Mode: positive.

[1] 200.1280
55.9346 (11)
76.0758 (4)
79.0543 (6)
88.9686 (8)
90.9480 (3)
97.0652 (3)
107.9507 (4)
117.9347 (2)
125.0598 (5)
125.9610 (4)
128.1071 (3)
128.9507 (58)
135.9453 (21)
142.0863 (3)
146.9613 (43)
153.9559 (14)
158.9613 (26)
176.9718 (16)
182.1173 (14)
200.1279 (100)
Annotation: Ion formula probably C10H18NO3+. A better scan would help confirm this. Much of the strong signal is not assigned to this ion. Elutes at 85 s.

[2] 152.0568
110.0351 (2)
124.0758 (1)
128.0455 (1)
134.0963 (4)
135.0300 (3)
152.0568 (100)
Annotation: Composition C5H6N5O+; not identified further. Elutes at 76 s.

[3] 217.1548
55.0545 (7) "C4H7+"
70.0651 (9) "C4H8N+"
74.0601 (8) "C3H8NO+"
83.0492 (15) "C5H7O+"
84.0810 (29) "C5H10N+"
89.0599 (16) "C4H9O2+"
101.0600 (13) "C5H9O2+"
106.0503 (7) "C3H8NO3+"
111.0443 (54) "C6H7O2+"
116.0708 (25) "C5H10NO2+"
126.0913 (6) "C7H12NO+ (loss of C3H9NO2)"
128.1071 (14) "C7H14NO+ (loss of C3H7NO2)"
129.0548 (16) "C6H9O3+ (loss of C4H12N2)"
129.1106 (9)
130.0862 (8) "C6H12NO2+ (loss of C4H9NO)"
155.0703 (88)
156.1017 (6) "C8H14NO2+ (loss of C2H7NO)"
173.0808 (90)
175.1442 (9) "C8H19N2O2+ (loss of C2H2O)"
199.0936 (8)
200.1282 (8) "C10H18NO3+ (loss of NH3)"
217.1545 (100) "precursor"
Annotation: Ion C10H21N2O3+, likely [M+H]+ of C10H20N2O3; structure open. Elutes at 67 s.

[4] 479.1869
84.0444 (6) "C4H6NO+"
96.0446 (5) "C5H6NO+"
98.0603 (6) "C5H8NO+"
126.0550 (35) "C6H8NO2+"
138.0548 (100) "C7H8NO2+"
144.0656 (15) "C6H10NO3+"
168.0654 (31) "C8H10NO3+"
186.0759 (29) "C8H12NO4+"
204.0867 (55) "C8H14NO5+"
Annotation: [M+H-H2O]+ of C19H32N2O13; probably (NAG)(NAM)-None, CC(=O)NC1C(OC2C(CO)OC(O)C(NC(C)=O)C2OC(C)C(=O)O)OC(CO)C(O)C1O or a near isomer. Class: Organooxygen compounds. Elutes at 78 s.
Ranked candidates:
- (NAG)(NAM)-None, CC(=O)NC1C(OC2C(CO)OC(O)C(NC(C)=O)C2OC(C)C(=O)O)OC(CO)C(O)C1O as [M+H-H2O]+ 0.48
- (NAG)(anNAM)-None, CC(=O)NC1C(OC2C3COC(O3)C(NC(C)=O)C2OC(C)C(=O)O)OC(CO)C(O)C1O as [M+H]+ 0.07
- beta-MurNAc-(1->4)-GlcpNAc, CC(=O)NC1C(O)OC(CO)C(OC2OC(CO)C(O)C(OC(C)C(=O)O)C2NC(C)=O)C1O as [M+H-H2O]+ 0.07
- CC(=O)NC1C(OC(=O)C(C)OC2C(O)C(CO)OC(O)C2NC(C)=O)OC(CO)C(O)C1O as [M+H-H2O]+ 0.03
- something else 0.35

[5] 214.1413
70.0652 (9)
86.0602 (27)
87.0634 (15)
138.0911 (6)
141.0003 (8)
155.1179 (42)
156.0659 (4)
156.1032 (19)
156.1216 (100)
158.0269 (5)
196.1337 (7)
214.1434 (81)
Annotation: By mass alone: 155.1179 C8H15N2O+. Formula: undetermined. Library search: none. Elutes at 67 s.

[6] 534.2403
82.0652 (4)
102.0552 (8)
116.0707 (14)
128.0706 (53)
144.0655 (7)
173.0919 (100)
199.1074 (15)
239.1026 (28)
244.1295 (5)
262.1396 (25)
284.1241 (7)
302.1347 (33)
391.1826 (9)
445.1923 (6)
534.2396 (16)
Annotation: By mass alone: 173.0919 C7H13N2O3+, 144.0655 C6H10NO3+, 116.0707 C5H10NO2+, 102.0552 C4H8NO2+. Formula: undetermined. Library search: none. Elutes at 88 s.

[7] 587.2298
84.0445 (15) "C4H6NO+"
126.0550 (100) "C6H8NO2+"
138.0548 (20) "C7H8NO2+"
168.0654 (13) "C8H10NO3+"
186.0762 (15) "C8H12NO4+"
204.0867 (72) "C8H14NO5+"
Annotation: Ion C22H39N2O16+, likely [M+H]+ of C22H38N2O16; structure open. Class: Organooxygen compounds. Elutes at 66 s.
Ranked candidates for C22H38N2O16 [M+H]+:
- beta-Gal-(1->3)-[beta-GlcNAc-(1->6)]-GalNAc, CC(=O)NC1C(OCC2OC(O)C(NC(C)=O)C(OC3OC(CO)C(O)C(O)C3O)C2O)OC(CO)C(O)C1O 0.22
- something else 0.78

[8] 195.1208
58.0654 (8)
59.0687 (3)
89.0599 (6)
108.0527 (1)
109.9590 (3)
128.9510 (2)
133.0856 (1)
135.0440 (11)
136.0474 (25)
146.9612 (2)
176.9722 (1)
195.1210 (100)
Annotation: Composition C11H16NO2+; not identified further. What was isolated is the M+1 isotope of that ion. Elutes at 72 s.

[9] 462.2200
82.0652 (7) "C5H8N+"
84.0445 (7) "C4H6NO+"
97.0287 (25) "C5H5O2+"
116.0709 (33) "C5H10NO2+"
128.0707 (52) "C6H10NO2+"
129.0657 (9) "C5H9N2O2+"
136.0617 (84) "C5H6N5+"
138.0550 (5) "C7H8NO2+"
144.0656 (32) "C6H10NO3+"
173.0920 (51) "C7H13N2O3+"
191.1026 (25) "C7H15N2O4+"
193.0971 (26) "C10H13N2O2+"
211.1075 (28) "C10H15N2O3+"
239.1031 (40) "C11H15N2O4+"
257.1133 (100) "C11H17N2O5+"
284.1245 (8) "C12H18N3O5+"
302.1350 (29) "C12H20N3O6+"
319.1612 (13) "C12H23N4O6+"
348.0702 (6)
359.0290 (8)
445.1929 (33) "C18H29N4O9+ (loss of NH3)"
462.2191 (28) "precursor"
Annotation: Ion formula probably C18H32N5O9+. Elutes at 75 s.
Ranked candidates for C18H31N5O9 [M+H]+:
- CC(O)C(=O)NC(C)C(=O)NC(CCC(=O)NC(CCCC(N)C(=O)O)C(=O)O)C(N)=O (in silico) 0.11
- something else 0.89

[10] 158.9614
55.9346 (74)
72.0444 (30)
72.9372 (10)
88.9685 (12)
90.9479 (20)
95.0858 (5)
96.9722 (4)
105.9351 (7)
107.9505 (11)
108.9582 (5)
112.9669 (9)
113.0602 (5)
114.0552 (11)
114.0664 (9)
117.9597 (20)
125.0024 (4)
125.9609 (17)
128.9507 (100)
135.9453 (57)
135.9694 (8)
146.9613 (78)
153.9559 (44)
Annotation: Likely inorganic or metal-containing ion. Elutes at 81 s.

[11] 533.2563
116.0708 (28) "C5H10NO2+"
128.0706 (48) "C6H10NO2+"
128.1072 (6) "C7H14NO+"
136.0617 (58) "C5H6N5+"
144.0656 (24) "C6H10NO3+"
173.0920 (32) "C7H13N2O3+"
199.1074 (11) "C9H15N2O3+"
208.0637 (27) "C13H8N2O+•"
211.1079 (6) "C10H15N2O3+"
239.1027 (100) "C11H15N2O4+"
257.1129 (7) "C11H17N2O5+"
262.1398 (18) "C10H20N3O5+"
266.1060 (31) "C16H14N2O2+•"
268.1042 (35)
284.1242 (21) "C12H18N3O5+"
301.1512 (8) "C12H21N4O5+"
328.1504 (28) "C14H22N3O6+"
373.1718 (7) "C15H25N4O7+"
390.1979 (8) "C15H28N5O7+"
427.1816 (18) "C18H27N4O8+"
516.2302 (21) "C21H34N5O10+ (loss of NH3)"
533.2560 (22) "precursor"
Annotation: Ion C21H37N6O10+, likely [M+H]+ of C21H36N6O10; structure open. Elutes at 75 s.

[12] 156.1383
55.0545 (4) "C4H7+"
58.0653 (10) "C3H8N+ (loss of C6H10O)"
59.0493 (5) "C3H7O+ (loss of C6H11N)"
70.0652 (5) "C4H8N+ (loss of C5H10O)"
71.0492 (8) "C4H7O+ (loss of C5H11N)"
82.0652 (4) "C5H8N+ (loss of C4H10O)"
84.0683 (15)
86.0602 (5) "C4H8NO+ (loss of C5H10)"
96.0810 (9) "C6H10N+ (loss of C3H8O)"
98.0604 (5) "C5H8NO+ (loss of C4H10)"
98.0841 (22)
98.0967 (10) "C6H12N+ (loss of C3H6O)"
99.0443 (4)
100.0760 (5) "C5H10NO+ (loss of C4H8)"
110.0965 (10) "C7H12N+ (loss of C2H6O)"
114.0553 (5)
114.0916 (6) "C6H12NO+ (loss of C3H6)"
125.1074 (15)
126.1152 (19)
138.0909 (5)
141.0643 (5)
156.1386 (100) "precursor"
Annotation: Ion formula probably C9H18NO+. May be an in-source fragment. Elutes at 66 s.

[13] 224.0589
56.0497 (38) "C3H6N+"
58.0653 (20) "C3H8N+"
60.0810 (11) "C3H10N+"
79.0543 (12) "C6H7+"
91.0543 (6) "C7H7+"
93.0701 (40) "C7H9+"
98.0603 (16) "C5H8NO+"
113.9638 (7) "C3NO2S+"
119.0492 (8)
121.0649 (30)
136.0425 (38) "C4H10NO2S+ (loss of C3H4O3)"
141.9586 (7)
159.9690 (10)
165.0546 (67)
178.0530 (8) "C6H12NO3S+ (loss of CH2O2)"
182.0480 (100) "C5H12NO4S+ (loss of C2H2O)"
182.9021 (12)
200.9718 (5)
206.0804 (4)
224.0580 (5) "precursor"
Annotation: Tentatively N-acetyl-methionine sulfone, CC(=O)NC(CCS(C)(=O)=O)C(=O)O (C7H13NO5S, [M+H]+). Class: Carboxylic acids and derivatives. Elutes at 76 s.
Ranked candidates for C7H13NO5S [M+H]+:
- N-acetyl-methionine sulfone, CC(=O)NC(CCS(C)(=O)=O)C(=O)O 0.61
- something else 0.39

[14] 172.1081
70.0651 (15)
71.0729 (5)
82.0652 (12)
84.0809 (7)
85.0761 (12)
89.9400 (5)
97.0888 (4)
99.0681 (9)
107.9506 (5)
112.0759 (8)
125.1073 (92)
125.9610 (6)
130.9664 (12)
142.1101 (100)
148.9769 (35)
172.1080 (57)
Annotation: Ion formula probably C7H14N3O2+. Elutes at 86 s.

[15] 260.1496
58.0653 (4) "C3H8N+"
70.0652 (5) "C4H8N+"
72.0808 (38) "C4H10N+"
84.0446 (9) "C4H6NO+"
84.0809 (28) "C5H10N+"
86.0966 (85) "C5H12N+"
89.0422 (5)
114.0552 (9) "C5H8NO2+"
128.1070 (69) "C7H14NO+"
130.0498 (44) "C5H8NO3+"
130.0863 (9) "C6H12NO2+"
131.1179 (4)
143.1180 (54)
147.0765 (100)
147.1128 (17)
171.1127 (21)
197.1643 (7)
242.1403 (4)
242.1756 (10)
243.1342 (8)
260.1522 (39) "precursor"
Annotation: Ion formula probably C12H22NO5+. A better scan would help confirm this. Elutes at 73 s.

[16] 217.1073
55.0544 (7) "C4H7+"
83.0492 (13) "C5H7O+"
89.0599 (19) "C4H9O2+"
101.0171 (5)
101.0600 (14) "C5H9O2+"
111.0443 (62) "C6H7O2+"
129.0546 (18) "C6H9O3+ (loss of C4H8O2)"
141.0477 (5)
155.0702 (95) "C8H11O3+ (loss of C2H6O2)"
173.0807 (100) "C8H13O4+ (loss of C2H4O)"
199.0961 (9) "C10H15O4+ (loss of H2O)"
217.1071 (100) "precursor"
Annotation: [M+H]+ of C10H16O5; a weak lead is Lactone G (AA-DEG), O=C1CCCCC(=O)OCCOCCO1 or something close to it. Elutes at 80 s.
Ranked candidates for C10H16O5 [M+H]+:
- Lactone G (AA-DEG), O=C1CCCCC(=O)OCCOCCO1 0.31
- something else 0.69

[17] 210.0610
108.0811 (7)
129.0182 (100) "C5H5O4+ (loss of CH7NO3)"
136.0756 (5)
139.0024 (23)
140.1068 (6)
147.0289 (66) "C5H7O5+ (loss of CH5NO2)"
150.0550 (7)
157.0132 (53) "C6H5O5+ (loss of 2 H2O + NH3)"
164.0702 (6)
175.0237 (37) "C6H7O6+ (loss of H2O + NH3)"
180.1019 (7)
192.0653 (19)
192.1016 (16)
193.0342 (7) "C6H9O7+ (loss of NH3)"
Annotation: [M+NH4]+ of C6H8O7, probably Citric acid, O=C(O)CC(O)(CC(=O)O)C(=O)O. Class: Carboxylic acids and derivatives. Elutes at 74 s.
Ranked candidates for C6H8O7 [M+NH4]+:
- Citric acid, O=C(O)CC(O)(CC(=O)O)C(=O)O 0.89
- something else 0.11

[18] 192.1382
58.0653 (13) "C3H8N+"
105.0700 (10) "C8H9+ (loss of C4H9NO)"
133.0646 (51) "C9H9O+ (loss of C3H9N)"
174.1486 (7)
192.1381 (100) "precursor"
Annotation: Ion C12H18NO+, likely [M+H]+ of C12H17NO; structure open. Elutes at 83 s.
Ranked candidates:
- (4-acetylphenyl)methyl-trimethylazanium, CC(=O)c1ccc(C[N+](C)(C)C)cc1 as [M]+ 0.18
- 6-MAPDB, CNC(C)Cc1ccc2c(c1)OCC2 as [M+H]+ 0.03
- something else 0.79

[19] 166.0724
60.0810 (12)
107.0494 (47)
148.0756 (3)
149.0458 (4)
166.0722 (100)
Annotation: Ion C6H8N5O+, likely [M+H]+ of C6H7N5O; structure open. Elutes at 68 s.

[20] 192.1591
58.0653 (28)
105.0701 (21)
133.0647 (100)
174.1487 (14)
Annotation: Composition C9H22NO3+; not identified further. Elutes at 86 s.

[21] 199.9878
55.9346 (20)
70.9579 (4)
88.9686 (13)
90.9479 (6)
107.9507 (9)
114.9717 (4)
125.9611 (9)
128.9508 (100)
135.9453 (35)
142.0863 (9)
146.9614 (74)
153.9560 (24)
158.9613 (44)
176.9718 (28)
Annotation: Likely inorganic or metal-containing ion. Elutes at 71 s.

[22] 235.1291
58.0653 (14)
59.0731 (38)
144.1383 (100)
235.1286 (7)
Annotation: Ranked ion formulas (unconfirmed): C9H19N2O5+ (score 0.80, explains 100%). Assuming C9H19N2O5+: fragment formulas: 144.1383 C8H18NO+, 58.0653 C3H8N+. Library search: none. Elutes at 77 s.

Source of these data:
Organism listed for the study: Cyanobacteria
Mass spectrometer: Q Exactive
Study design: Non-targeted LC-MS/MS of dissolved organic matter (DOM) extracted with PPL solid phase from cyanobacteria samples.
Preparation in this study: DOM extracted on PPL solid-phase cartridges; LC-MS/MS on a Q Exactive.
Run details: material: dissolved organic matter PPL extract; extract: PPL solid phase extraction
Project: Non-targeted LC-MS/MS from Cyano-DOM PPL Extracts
